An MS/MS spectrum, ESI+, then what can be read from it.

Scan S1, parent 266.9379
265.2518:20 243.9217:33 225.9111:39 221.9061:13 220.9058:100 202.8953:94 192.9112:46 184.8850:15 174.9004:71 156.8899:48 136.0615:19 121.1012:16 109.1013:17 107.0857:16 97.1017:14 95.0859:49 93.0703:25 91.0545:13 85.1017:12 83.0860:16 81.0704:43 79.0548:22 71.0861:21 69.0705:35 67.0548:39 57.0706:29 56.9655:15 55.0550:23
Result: Reads as inorganic or metal-containing ion. This scan alone may not settle the call. Estimated probability 0.78. tR 5.8 min.

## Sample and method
Organism or sample type: Mus musculus
Acquired on: Q Exactive
Preparation in this study: Heart slices extracted with methanol-water (1:1) or dichloromethane-methanol (3:1); C8 reverse-phase column, Q Exactive, positive electrospray, untargeted.
Material: heart slices
Method: C8 column, positive mode, Q Exactive
Extract: dichloromethane-methanol (3:1)
Study: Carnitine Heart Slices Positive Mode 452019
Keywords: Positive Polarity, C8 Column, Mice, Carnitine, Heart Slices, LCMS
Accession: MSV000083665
